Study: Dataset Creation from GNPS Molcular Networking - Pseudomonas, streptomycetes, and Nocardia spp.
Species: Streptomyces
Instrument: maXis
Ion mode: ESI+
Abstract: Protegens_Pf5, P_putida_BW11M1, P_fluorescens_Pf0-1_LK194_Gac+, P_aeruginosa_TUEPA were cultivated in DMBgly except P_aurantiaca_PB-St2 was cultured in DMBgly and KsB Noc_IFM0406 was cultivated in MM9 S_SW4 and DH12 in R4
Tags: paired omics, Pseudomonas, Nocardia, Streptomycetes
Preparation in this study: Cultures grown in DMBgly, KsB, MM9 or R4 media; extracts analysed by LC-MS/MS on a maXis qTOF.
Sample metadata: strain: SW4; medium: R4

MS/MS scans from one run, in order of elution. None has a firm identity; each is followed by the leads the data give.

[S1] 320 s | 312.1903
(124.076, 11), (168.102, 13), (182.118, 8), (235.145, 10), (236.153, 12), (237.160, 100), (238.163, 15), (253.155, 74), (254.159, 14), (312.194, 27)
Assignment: Precursor loses C2H5NO2 to 237.160. Small ions: 124.076 C7H10NO+.

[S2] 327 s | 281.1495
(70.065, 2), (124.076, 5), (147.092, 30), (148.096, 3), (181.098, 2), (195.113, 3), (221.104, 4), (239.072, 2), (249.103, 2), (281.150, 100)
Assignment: Ranked ion formulas (unconfirmed): C14H21N2O4+ (score 0.40, explains 63%). Small ions: 147.092 C9H11N2+, 124.076 C7H10NO+, 70.065 C4H8N+.

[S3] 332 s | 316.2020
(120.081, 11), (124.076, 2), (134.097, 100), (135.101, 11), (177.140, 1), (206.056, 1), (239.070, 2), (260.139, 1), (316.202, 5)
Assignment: Ranked ion formulas (unconfirmed): C18H26N3O2+ (score 0.89, explains 84%). Top candidate: [M+H]+ of C18H25N3O2. Under C18H26N3O2+: fragments: 134.097 C9H12N+, 120.081 C8H10N+.

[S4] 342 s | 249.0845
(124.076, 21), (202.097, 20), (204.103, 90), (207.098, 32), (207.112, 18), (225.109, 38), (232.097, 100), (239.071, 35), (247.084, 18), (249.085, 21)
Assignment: Small ions: 124.076 C7H10NO+.

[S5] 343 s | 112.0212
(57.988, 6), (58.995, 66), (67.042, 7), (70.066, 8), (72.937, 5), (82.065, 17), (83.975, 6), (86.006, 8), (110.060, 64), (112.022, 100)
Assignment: Tentative composition C5H6NS+.

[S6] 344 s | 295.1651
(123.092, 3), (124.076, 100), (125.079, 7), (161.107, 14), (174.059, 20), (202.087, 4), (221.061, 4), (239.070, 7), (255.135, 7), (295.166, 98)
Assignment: Tentative composition C15H23N2O4+.
Assigned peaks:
124.076: C7H10NO+
161.107: C10H13N2+
255.135: C12H19N2O4+ (C3H4 lost)
295.166: C15H23N2O4+ precursor

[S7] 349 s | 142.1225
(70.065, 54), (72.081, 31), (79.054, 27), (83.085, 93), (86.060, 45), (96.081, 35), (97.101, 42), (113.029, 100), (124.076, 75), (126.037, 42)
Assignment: C8H16NO+; most likely C8H15NO as [M+H]+. No structure assigned.
Assigned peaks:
70.065: C4H8N+ (C4H8O lost)
72.081: C4H10N+ (C4H6O lost)
79.054: C6H7+ (C2H9NO lost)
83.085: C6H11+ (C2H5NO lost)
86.060: C4H8NO+ (C4H8 lost)
96.081: C6H10N+ (C2H6O lost)
97.101: C7H13+ (CH3NO lost)

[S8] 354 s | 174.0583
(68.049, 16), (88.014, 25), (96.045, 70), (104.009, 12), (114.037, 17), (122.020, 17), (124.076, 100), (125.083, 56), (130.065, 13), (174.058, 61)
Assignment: Tentative composition C7H12NO2S+.
Assigned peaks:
68.049: C4H6N+
96.045: C5H6NO+ (C2H6OS lost)
114.037: C5H8NS+ (C2H4O2 lost)
124.076: C7H10NO+ (H2OS lost)
174.058: C7H12NO2S+ precursor

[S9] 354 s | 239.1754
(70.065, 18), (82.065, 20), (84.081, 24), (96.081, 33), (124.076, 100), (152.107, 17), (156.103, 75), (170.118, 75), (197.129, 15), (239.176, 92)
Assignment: Tentative composition C13H23N2O2+.
Assigned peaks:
70.065: C4H8N+
82.065: C5H8N+
84.081: C5H10N+
96.081: C6H10N+
124.076: C7H10NO+
152.107: C9H14NO+ (C4H9NO lost)
156.103: C8H14NO2+ (C5H9N lost)
170.118: C9H16NO2+ (C4H7N lost)
197.129: C10H17N2O2+ (C3H6 lost)
239.176: C13H23N2O2+ precursor

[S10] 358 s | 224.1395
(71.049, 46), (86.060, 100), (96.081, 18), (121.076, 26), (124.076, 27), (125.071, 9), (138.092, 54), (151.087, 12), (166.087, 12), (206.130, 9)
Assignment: Ranked ion formulas (unconfirmed): C11H18N3O2+ (score 0.83, explains 86%). Under C11H18N3O2+: fragments: 206.130 C11H16N3O+, 166.087 C9H12NO2+, 151.087 C8H11N2O+, 138.092 C8H12NO+, 125.071 C6H9N2O+, 124.076 C7H10NO+, 121.076 C7H9N2+, 96.081 C6H10N+, 86.060 C4H8NO+, 71.049 C4H7O+.

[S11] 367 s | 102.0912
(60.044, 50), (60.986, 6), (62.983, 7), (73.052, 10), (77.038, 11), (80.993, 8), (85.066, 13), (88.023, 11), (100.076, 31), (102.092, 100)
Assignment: Ion formula C5H12NO+; adduct and structure open.

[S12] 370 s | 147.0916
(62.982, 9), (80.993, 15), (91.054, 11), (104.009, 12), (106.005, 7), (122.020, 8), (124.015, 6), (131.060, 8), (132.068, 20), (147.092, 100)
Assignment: [M+H]+ of C9H10N2; a weak lead is Dimethylbenzimidazole, Cc1cc2nc[nH]c2cc1C or something close to it.

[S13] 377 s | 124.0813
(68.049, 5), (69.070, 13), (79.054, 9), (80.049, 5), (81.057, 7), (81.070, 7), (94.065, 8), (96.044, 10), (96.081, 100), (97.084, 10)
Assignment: Not annotated.

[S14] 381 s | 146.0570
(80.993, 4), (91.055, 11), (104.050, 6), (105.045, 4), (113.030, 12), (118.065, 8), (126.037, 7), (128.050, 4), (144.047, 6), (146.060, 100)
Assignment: Tentative composition C9H8NO+.

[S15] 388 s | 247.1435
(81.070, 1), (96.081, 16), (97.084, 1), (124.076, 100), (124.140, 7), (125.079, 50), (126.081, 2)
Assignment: Possibly a dimer of the ion at 124.076. Small ions: 124.076 C7H10NO+, 96.081 C6H10N+.

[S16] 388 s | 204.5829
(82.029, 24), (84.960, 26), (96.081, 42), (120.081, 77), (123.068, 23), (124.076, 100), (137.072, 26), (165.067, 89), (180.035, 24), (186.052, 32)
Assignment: No annotation.

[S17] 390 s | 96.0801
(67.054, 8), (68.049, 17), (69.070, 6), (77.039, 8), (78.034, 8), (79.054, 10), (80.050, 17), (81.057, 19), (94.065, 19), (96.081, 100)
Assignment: Ion formula C6H10N+; adduct and structure open.
Assigned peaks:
67.054: C5H7+ (CH3N lost)
68.049: C4H6N+ (C2H4 lost)
69.070: C5H9+ (HCN lost)
79.054: C6H7+ (NH3 lost)
80.050: C5H6N+ (CH4 lost)
96.081: C6H10N+ precursor

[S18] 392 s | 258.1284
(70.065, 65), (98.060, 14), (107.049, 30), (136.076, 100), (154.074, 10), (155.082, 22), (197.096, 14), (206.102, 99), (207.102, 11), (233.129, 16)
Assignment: Small ions: 155.082 C7H11N2O2+, 136.076 C8H10NO+, 107.049 C7H7O+, 98.060 C5H8NO+, 70.065 C4H8N+. Commonly read as 136.076 (tyrosine immonium), 70.065 (proline immonium), though other structures fit.

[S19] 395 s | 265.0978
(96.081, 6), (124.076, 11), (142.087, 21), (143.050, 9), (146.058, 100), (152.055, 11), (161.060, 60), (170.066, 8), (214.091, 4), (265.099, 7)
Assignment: Small ions: 142.087 C7H12NO2+, 124.076 C7H10NO+, 96.081 C6H10N+.

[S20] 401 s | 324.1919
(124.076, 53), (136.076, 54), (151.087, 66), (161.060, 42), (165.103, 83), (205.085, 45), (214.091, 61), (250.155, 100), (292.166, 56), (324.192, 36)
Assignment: Ranked ion formulas (unconfirmed): C16H26N3O4+ (score 0.77, explains 83%). Top candidate: [M+H]+ of C16H25N3O4. Under C16H26N3O4+: fragment formulas: 292.166 C15H22N3O3+, 250.155 C13H20N3O2+, 205.085 C12H13O3+, 165.103 C9H13N2O+, 161.060 C10H9O2+, 151.087 C8H11N2O+, 136.076 C8H10NO+, 124.076 C7H10NO+. Precursor loses CH4O to 292.166.

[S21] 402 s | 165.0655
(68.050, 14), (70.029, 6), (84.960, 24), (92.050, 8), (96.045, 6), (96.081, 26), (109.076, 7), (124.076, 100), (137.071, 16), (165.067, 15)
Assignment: Tentative composition C8H9N2O2+. Some main peaks are unassigned, so the spectrum may be mixed.

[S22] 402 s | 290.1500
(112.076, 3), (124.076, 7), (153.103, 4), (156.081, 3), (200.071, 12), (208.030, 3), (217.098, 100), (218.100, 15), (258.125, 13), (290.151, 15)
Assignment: Tentative composition C15H20N3O3+.
Assigned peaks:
124.076: C7H10NO+
153.103: C8H13N2O+
200.071: C12H10NO2+ (C3H10N2O lost)
217.098: C12H13N2O2+ (C3H7NO lost)
258.125: C14H16N3O2+ (CH4O lost)
290.151: C15H20N3O3+ precursor

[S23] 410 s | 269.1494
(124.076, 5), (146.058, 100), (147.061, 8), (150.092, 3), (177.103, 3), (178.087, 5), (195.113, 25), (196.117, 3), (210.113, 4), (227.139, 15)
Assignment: Tentative composition C13H21N2O4+.
Assigned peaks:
124.076: C7H10NO+
178.087: C10H12NO2+ (C3H9NO2 lost)
195.113: C10H15N2O2+ (C3H6O2 lost)
227.139: C11H19N2O3+ (C2H2O lost)

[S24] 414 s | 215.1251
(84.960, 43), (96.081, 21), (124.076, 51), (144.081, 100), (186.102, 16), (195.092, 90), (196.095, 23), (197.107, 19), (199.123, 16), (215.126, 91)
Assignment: Small ions: 96.081 C6H10N+.

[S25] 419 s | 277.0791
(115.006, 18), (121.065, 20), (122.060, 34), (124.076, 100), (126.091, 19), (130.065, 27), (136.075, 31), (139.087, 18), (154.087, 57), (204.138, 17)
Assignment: Ranked ion formulas (unconfirmed): C11H12F3N2O3+ (score 0.15, explains 69%). Small ions: 154.087 C8H12NO2+, 139.087 C7H11N2O+, 126.091 C7H12NO+, 124.076 C7H10NO+, 122.060 C7H8NO+, 121.065 C8H9O+.

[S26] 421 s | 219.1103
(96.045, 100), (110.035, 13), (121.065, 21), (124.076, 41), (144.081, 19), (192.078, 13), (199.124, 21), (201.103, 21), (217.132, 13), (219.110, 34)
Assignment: Ranked ion formulas (unconfirmed): C10H16N2NaO2+ (score 0.09, explains 45%). Small ions: 124.076 C7H10NO+, 121.065 C8H9O+, 96.045 C5H6NO+.

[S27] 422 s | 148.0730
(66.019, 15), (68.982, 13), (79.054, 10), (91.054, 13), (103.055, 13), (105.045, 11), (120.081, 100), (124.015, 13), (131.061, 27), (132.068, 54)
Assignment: Ion formula C7H11NNaO+; adduct and structure open. Another ion of the same compound would help confirm this.

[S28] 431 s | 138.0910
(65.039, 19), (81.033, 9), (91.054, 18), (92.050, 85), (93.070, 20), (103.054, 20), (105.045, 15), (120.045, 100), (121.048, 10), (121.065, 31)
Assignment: Ion formula C8H12NO+; adduct and structure open.
Assigned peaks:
65.039: C5H5+ (C3H7NO lost)
81.033: C5H5O+ (C3H7N lost)
91.054: C7H7+ (CH5NO lost)
92.050: C6H6N+ (C2H6O lost)
93.070: C7H9+ (CH3NO lost)
103.054: C8H7+ (H2O + NH3 lost)
121.065: C8H9O+ (NH3 lost)

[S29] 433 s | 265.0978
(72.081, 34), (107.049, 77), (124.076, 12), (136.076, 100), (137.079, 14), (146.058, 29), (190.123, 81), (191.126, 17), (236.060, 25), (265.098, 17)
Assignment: Small ions: 124.076 C7H10NO+, 107.049 C7H7O+, 72.081 C4H10N+.

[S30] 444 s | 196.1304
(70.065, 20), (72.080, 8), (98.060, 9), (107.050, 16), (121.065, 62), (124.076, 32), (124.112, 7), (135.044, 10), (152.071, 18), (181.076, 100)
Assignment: Small ions: 124.112 C8H14N+, 124.076 C7H10NO+, 72.080 C4H10N+, 70.065 C4H8N+. Commonly read as 70.065 (proline immonium), though other structures fit.
